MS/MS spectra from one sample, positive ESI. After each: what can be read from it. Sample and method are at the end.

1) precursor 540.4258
strong (>30%): 123.1168 [C9H15+] 340.3203 [C21H42NO2+]
medium (5-30%): 81.0703 [C6H9+] 102.0916 [C5H12NO+] 283.2625 [C18H35O2+] 284.2658 341.3239
weak (<5%): 62.0607 [C2H8NO+] 89.0601 124.1202 366.3361 [C23H44NO2+]
Result: Likely formula C31H57NO6 ([M+H]+, ion C31H58NO6+). Class: Fatty Acyls. Observed at 52.6 min.
Structure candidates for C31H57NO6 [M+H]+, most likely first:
CCCCCCCCCCCCCCCC(=O)OCCN1C(C)(C)CC(OC(=O)CCC(=O)O)CC1(C)C (in silico) (23%)
not listed (77%)

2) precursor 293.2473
strong (>30%): 67.0549 [C5H7+] 69.0705 [C5H9+] 81.0704 [C6H9+] 95.0859 [C7H11+] 98.9844 109.1015 [C8H13+] 123.1168 [C9H15+] 135.0803 [C9H11O+]
medium (5-30%): 55.0549 [C4H7+] 57.0706 [C4H9+] 71.0860 [C5H11+] 83.0859 [C6H11+] 91.0544 [C7H7+] 93.0702 [C7H9+] 94.0653 97.1015 [C7H13+] 105.0699 [C8H9+] 107.0860 [C8H11+] 119.0855 [C9H11+] 121.1015 [C9H13+] 129.9795 133.0647 [C9H9O+] 133.1011 [C10H13+] 135.1166 [C10H15+] 137.1322 [C10H17+] 147.1166 [C11H15+] 149.0958 [C10H13O+] 149.1323 [C11H17+] 157.0645 159.1163 [C12H15+] 165.0366 166.9857 173.1322 219.1740 [C15H23O+ (C4H10O lost)] 251.0420 253.1579
Result: Tentatively the lipid FA 18:3 methyl ester (C19H32O2, [M+H]+). Observed at 52.6 min.

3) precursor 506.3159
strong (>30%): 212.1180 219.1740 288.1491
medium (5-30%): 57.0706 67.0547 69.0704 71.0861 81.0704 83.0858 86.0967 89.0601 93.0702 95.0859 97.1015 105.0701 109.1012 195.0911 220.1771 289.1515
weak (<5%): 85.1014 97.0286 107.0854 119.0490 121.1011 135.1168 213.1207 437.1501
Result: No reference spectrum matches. No formula scored well. Fragments with one fitting formula: 109.1012 C8H13+, 105.0701 C8H9+, 97.1015 C7H13+, 95.0859 C7H11+, 93.0702 C7H9+, 89.0601 C4H9O2+, 86.0967 C5H12N+, 83.0858 C6H11+, 81.0704 C6H9+, 69.0704 C5H9+, 67.0547 C5H7+. Observed at 52.6 min.

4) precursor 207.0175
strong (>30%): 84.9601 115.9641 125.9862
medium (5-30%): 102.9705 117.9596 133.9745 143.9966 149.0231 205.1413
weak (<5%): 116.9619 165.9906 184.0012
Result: Reads as inorganic or metal-containing ion. Observed at 52.6 min.

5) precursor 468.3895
strong (>30%): 89.0601 133.0858
medium (5-30%): 57.0706 [C4H9+] 71.0861 [C5H11+] 73.0653 [C4H9O+] 85.1016 [C6H13+] 177.1119
weak (<5%): 87.0445 90.0633 117.0910 [C6H13O2+] 134.0891 252.1126
Result: Tentatively Hexaethylene glycol monododecyl ether, CCCCCCCCCCCCOCCOCCOCCOCCOCCOCCO or a related isomer (C24H50O7, [M+NH4]+). Observed at 52.6 min.
Structure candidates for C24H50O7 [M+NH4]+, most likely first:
Hexaethylene glycol monododecyl ether, CCCCCCCCCCCCOCCOCCOCCOCCOCCOCCO (34%)
not listed (66%)

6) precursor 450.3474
strong (>30%): 89.0601 212.1179 [C13H14N3+]
medium (5-30%): 57.0706 [C4H9+] 71.0861 [C5H11+] 83.0859 [C6H11+] 85.1016 [C6H13+] 94.0656 [C6H8N+] 95.0858 [C7H11+] 119.0603 [C7H7N2+] 133.0858 195.0915 [C13H11N2+] 213.1211 219.1742 [C15H23O+] 256.2627 450.3461 [C29H44N3O+ (precursor)]
weak (<5%): 69.0706 73.0653 [C4H9O+] 81.0704 [C6H9+] 88.0219 97.1013 109.1012 337.0219 357.2892
Result: Likely formula C29H43N3O ([M+H]+, ion C29H44N3O+). Observed at 52.6 min.
Structure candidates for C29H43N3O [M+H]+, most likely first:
CCCCCCCCCCCCCCCC(=O)NC(=Nc1ccccc1)Nc1ccccc1 (in silico) (22%)
not listed (78%)

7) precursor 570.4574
strong (>30%): 89.0601 [C4H9O2+] 133.0859 [C6H13O3+] 219.1740 [C15H23O+] 234.1849 [C15H24NO+]
medium (5-30%): 177.1121 [C8H17O4+] 190.1224 [C12H16NO+] 220.1774 235.1885 353.2214
weak (<5%): 57.0706 [C4H9+] 71.0860 87.0444 90.0635 161.0709
Result: Tentative composition C29H64NO9+. This spectrum alone may not be enough to confirm it. Observed at 52.6 min.

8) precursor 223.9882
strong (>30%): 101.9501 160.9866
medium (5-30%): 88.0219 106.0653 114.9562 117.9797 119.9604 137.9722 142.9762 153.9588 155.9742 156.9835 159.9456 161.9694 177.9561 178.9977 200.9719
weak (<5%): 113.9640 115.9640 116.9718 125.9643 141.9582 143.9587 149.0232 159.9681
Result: Reads as inorganic or metal-containing ion. Observed at 52.6 min.

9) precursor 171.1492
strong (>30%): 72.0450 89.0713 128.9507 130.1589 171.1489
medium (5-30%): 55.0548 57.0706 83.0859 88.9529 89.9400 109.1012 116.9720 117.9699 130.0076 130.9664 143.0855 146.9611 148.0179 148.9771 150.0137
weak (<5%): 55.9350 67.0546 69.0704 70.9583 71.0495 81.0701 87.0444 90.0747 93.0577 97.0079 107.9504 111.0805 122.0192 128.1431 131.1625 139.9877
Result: Tentative composition C9H19N2O+. Observed at 52.6 min.

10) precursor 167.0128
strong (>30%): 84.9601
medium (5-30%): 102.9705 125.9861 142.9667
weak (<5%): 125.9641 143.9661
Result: Reads as inorganic or metal-containing ion. Observed at 52.6 min.

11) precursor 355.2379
strong (>30%): 219.1741 [C15H23O+] 253.1580 [C18H21O+] 287.1402
medium (5-30%): 57.0706 [C4H9+] 69.0704 [C5H9+] 73.0474 81.0705 [C6H9+] 91.0578 95.0860 [C7H11+] 105.0699 [C8H9+] 107.0857 [C8H11+] 121.1012 [C9H13+] 137.0706 [C7H9N2O+] 149.0705 [C8H9N2O+] 157.0645 [C11H9O+] 220.1774 234.1852 [C15H24NO+] 254.1613 258.8632 285.0094 288.1440 308.9006
weak (<5%): 67.0546 83.0858 [C6H11+] 93.0702 106.0652 109.1012 [C8H13+] 123.1168 159.0802 [C11H11O+] 199.0742 218.8676 235.1881 286.0082 297.2780 312.3242 332.2169
Result: Tentative composition C22H31N2O2+. This spectrum alone may not be enough to confirm it. Observed at 52.6 min.
Structure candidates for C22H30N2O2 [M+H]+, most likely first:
1-[(3,5-ditert-butyl-4-hydroxyphenyl)methyl]-3-phenylurea, CC(C)(C)c1cc(CNC(=O)Nc2ccccc2)cc(C(C)(C)C)c1O (17%)
not listed (83%)

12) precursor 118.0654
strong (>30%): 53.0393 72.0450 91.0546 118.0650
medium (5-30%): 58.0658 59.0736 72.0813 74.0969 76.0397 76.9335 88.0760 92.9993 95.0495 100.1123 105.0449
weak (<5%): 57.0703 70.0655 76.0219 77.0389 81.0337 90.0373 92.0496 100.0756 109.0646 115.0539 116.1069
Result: Ion formula C8H8N+; adduct and structure open. Observed at 52.6 min.

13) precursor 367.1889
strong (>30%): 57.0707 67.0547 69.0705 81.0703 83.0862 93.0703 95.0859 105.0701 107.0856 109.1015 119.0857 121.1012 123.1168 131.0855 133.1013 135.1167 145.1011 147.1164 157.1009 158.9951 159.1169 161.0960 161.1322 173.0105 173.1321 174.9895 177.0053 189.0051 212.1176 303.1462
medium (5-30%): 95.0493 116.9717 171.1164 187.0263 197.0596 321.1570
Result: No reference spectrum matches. No formula scored well. Fragments with one fitting formula: 173.1321 C13H17+, 161.1322 C12H17+, 159.1169 C12H15+, 157.1009 C12H13+, 145.1011 C11H13+, 135.1167 C10H15+, 133.1013 C10H13+, 131.0855 C10H11+, 123.1168 C9H15+, 121.1012 C9H13+, 119.0857 C9H11+, 109.1015 C8H13+, 107.0856 C8H11+, 105.0701 C8H9+, 95.0859 C7H11+, 95.0493 C6H7O+, 93.0703 C7H9+, 81.0703 C6H9+, 67.0547 C5H7+. Observed at 52.7 min.

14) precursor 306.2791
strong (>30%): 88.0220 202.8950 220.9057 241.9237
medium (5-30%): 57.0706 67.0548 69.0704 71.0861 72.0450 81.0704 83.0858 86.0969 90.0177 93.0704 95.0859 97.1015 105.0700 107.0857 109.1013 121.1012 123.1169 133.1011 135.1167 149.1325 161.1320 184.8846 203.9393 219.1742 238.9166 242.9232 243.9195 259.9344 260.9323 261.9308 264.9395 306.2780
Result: Ion formula C20H36NO+; adduct and structure open. May be an in-source fragment. Much of the strong signal is not assigned to this ion. Observed at 52.7 min.

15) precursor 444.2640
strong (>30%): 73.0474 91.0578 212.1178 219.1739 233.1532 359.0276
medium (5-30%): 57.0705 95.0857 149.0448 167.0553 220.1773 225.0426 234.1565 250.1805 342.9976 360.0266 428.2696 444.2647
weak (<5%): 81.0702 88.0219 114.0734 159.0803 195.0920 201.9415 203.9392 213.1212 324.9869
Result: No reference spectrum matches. No formula scored well. Fragments with one fitting formula: 149.0448 C5H9O5+, 95.0857 C7H11+. Observed at 52.7 min.

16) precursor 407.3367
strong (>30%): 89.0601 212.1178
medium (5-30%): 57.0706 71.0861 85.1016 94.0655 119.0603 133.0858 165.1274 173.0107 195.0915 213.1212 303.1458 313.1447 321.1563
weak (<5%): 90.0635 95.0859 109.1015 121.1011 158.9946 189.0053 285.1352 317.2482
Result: Ion formula C22H47O6+; adduct and structure open. Observed at 52.7 min.

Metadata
Species: Nelumbo nucifera
MS platform: Q Exactive
Study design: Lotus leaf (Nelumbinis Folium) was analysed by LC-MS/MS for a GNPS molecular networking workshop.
Method: Q Exactive
Material: leaf
Project: Workshop molecular network
Repository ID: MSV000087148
